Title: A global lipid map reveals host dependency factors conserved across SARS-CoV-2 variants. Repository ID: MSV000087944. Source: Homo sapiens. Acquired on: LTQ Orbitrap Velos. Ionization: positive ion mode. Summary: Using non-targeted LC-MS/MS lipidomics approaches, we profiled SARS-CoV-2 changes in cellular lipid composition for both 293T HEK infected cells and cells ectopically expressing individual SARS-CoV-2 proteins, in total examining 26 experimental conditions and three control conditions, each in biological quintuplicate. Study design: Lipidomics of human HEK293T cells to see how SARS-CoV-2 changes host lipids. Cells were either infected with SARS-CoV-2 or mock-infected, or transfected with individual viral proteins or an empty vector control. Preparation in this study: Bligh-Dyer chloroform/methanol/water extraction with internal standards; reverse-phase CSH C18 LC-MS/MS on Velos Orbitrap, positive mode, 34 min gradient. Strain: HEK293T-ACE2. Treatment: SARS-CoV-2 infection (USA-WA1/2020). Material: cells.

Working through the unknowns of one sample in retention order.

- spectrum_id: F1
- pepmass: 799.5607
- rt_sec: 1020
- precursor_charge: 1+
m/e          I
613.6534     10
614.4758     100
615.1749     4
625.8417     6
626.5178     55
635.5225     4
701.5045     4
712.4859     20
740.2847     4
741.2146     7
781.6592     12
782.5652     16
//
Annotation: Tentative composition C43H80N2O9P+.
Peaks: 614.4758 = C31H69NO8P+; 626.5178 = C40H68NO4+; 701.5045 = C41H70N2O5P+ (C2H10O4 lost); 712.4859 = C43H69O6P+•

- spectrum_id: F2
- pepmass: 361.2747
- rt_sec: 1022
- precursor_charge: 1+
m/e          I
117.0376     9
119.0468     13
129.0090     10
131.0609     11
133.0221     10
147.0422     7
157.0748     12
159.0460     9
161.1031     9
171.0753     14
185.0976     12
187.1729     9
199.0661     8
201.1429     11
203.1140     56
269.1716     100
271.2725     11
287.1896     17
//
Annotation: The ion is C23H37O3+. This scan alone may not settle the call. Some main peaks are unassigned, so the spectrum may be mixed.

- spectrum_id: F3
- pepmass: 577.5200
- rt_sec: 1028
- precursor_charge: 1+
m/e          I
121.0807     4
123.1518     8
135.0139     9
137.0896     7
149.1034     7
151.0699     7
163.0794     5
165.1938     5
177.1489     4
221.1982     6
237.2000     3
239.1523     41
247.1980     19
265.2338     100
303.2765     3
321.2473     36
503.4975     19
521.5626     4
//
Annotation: Tentative composition C37H69O4+. This scan alone may not settle the call. Some main peaks are unassigned, so the spectrum may be mixed.

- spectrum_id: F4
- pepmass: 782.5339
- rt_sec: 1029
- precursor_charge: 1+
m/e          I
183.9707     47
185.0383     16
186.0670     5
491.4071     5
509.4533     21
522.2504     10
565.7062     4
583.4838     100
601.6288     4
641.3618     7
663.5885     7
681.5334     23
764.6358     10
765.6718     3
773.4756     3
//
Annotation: Tentative composition C43H77NO9P+.

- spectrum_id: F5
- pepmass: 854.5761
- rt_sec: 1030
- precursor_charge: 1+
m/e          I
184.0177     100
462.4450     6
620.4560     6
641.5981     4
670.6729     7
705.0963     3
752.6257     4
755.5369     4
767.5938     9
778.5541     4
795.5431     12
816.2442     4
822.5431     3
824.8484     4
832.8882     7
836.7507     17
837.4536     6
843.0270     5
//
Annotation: Tentative composition C43H85NO13P+. This scan alone may not settle the call. Some main peaks are unassigned, so the spectrum may be mixed.

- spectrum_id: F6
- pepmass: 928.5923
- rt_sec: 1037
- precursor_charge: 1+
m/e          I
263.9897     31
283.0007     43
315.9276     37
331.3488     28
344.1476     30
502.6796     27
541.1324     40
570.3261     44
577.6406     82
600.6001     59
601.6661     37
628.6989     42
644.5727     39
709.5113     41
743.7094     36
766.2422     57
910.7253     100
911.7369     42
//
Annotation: Tentative composition C49H87NO13P+.

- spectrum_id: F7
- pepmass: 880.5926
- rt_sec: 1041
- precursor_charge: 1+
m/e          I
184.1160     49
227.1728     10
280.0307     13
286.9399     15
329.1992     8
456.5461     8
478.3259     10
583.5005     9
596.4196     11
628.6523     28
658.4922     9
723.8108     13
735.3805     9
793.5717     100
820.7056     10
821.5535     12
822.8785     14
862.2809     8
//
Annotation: Tentative composition C45H87NO13P+. This scan alone may not settle the call.

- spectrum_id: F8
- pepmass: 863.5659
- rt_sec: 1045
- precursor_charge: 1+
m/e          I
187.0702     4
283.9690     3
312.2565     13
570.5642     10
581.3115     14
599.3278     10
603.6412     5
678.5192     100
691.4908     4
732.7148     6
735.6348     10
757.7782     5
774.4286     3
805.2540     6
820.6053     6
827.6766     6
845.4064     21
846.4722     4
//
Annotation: Tentative composition C45H84O13P+. This ion alone may not settle the call. Confidence 0.59.
Peaks: 581.3115 = C27H50O11P+

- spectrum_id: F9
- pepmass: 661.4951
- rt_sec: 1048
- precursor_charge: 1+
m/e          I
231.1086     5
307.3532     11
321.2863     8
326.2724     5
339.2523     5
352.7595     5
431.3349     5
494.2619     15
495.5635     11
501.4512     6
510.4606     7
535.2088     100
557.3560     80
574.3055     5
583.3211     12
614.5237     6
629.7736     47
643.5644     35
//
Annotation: Tentative composition C42H65N2O4+. This ion alone may not settle the call.

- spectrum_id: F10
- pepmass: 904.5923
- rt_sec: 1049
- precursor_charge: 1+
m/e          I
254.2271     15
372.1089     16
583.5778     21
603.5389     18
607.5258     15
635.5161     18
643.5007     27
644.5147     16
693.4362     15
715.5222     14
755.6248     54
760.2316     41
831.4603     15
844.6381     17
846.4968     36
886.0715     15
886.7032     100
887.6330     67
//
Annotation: Tentative composition C47H87NO13P+.

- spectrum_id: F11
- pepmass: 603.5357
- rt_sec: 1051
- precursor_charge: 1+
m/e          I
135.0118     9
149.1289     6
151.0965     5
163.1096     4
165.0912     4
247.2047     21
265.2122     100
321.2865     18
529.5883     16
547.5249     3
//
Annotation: Tentative composition C39H71O4+. This scan alone may not settle the call. Some main peaks are unassigned, so the spectrum may be mixed.

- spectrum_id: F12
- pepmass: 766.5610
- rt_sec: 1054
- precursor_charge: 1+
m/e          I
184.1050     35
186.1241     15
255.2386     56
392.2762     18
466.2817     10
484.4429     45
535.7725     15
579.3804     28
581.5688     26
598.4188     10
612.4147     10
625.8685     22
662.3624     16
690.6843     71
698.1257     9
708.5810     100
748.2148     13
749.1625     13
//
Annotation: Tentative composition C40H81NO10P+. Some main peaks are unassigned, so the spectrum may be mixed.

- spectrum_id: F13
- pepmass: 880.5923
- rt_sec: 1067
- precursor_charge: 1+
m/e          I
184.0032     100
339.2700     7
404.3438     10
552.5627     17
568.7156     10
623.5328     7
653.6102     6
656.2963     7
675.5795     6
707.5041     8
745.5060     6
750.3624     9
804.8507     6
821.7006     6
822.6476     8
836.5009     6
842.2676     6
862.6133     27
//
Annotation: Tentative composition C45H87NO13P+. Confidence 0.53.
Peaks: 339.2700 = C24H35O+; 552.5627 = C40H72+•; 653.6102 = C41H81O5+; 675.5795 = C39H79O8+

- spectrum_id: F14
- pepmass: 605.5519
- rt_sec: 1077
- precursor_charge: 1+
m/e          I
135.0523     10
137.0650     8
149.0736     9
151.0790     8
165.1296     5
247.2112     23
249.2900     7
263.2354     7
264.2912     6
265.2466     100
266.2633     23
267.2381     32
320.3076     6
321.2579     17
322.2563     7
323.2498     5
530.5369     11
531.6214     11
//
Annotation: The ion is C39H73O4+. This scan alone may not settle the call. Some main peaks are unassigned, so the spectrum may be mixed.

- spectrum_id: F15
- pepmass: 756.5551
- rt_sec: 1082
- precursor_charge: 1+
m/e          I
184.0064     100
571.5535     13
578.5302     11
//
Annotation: Tentative composition C42H79NO8P+. This scan alone may not settle the call.

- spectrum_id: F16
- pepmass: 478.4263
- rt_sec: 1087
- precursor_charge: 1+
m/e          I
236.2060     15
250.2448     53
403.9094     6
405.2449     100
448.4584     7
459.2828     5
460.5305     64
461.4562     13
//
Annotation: Tentative composition C30H56NO3+. This scan alone may not settle the call. Some main peaks are unassigned, so the spectrum may be mixed.

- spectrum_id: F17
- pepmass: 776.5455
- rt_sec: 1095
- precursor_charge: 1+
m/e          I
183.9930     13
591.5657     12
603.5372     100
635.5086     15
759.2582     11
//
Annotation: Tentative composition C41H79NO10P+. Class: Glycerophospholipids. This scan alone may not settle the call. Confidence 0.87.
Peaks: 183.9930 = C7H5O4P+•; 603.5372 = C39H71O4+

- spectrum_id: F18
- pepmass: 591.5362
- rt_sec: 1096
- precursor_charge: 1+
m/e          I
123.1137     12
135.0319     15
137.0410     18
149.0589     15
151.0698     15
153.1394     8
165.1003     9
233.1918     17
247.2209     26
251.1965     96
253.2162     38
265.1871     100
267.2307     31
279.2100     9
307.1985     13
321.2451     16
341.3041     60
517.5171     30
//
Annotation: Tentative composition C38H71O4+. Some main peaks are unassigned, so the spectrum may be mixed.

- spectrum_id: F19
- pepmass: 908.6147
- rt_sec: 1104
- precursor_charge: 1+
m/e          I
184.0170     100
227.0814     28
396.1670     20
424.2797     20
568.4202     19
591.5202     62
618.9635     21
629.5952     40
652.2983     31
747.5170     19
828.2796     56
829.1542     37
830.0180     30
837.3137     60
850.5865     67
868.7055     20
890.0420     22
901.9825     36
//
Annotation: Tentative composition C47H89NO13P+. What was isolated is the M+2 isotope of that ion.

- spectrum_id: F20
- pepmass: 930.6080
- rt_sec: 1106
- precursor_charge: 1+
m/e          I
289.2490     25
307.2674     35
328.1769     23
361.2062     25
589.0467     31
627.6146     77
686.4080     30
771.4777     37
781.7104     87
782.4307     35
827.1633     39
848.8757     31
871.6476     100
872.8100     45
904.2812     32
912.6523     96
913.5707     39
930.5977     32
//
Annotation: Tentative composition C49H89NO13P+. This scan alone may not settle the call. Some main peaks are unassigned, so the spectrum may be mixed.

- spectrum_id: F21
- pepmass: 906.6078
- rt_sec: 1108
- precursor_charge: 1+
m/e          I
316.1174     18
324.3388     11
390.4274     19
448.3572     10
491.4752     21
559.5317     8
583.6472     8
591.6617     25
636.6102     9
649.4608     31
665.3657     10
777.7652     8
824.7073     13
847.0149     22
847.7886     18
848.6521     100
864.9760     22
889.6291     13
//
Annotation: Tentative composition C47H89NO13P+. Some main peaks are unassigned, so the spectrum may be mixed.

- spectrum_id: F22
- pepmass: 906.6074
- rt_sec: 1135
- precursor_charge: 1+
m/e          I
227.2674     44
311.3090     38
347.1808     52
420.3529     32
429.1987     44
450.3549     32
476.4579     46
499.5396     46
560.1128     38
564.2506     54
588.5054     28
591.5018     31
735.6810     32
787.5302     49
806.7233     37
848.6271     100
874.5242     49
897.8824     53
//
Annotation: Tentative composition C47H89NO13P+. This ion alone may not settle the call.

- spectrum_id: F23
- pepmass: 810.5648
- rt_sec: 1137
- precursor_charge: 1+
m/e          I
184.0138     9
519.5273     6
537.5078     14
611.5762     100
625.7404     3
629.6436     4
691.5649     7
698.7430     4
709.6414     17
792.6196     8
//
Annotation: Tentative composition C45H81NO9P+. This scan alone may not settle the call. Confidence 0.79.
Peaks: 611.5762 = C42H75O2+

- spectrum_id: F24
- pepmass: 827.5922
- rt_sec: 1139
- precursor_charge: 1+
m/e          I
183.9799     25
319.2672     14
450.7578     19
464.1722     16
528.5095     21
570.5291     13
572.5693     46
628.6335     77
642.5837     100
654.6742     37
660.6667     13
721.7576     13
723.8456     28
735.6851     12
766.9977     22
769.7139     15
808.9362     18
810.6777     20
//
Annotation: Tentative composition C45H84N2O9P+. This ion alone may not settle the call.

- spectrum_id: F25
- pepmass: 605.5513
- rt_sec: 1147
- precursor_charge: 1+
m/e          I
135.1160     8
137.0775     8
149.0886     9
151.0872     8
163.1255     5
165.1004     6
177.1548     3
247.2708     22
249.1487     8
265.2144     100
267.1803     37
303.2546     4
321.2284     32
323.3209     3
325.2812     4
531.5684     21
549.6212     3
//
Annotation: Tentative composition C39H73O4+.
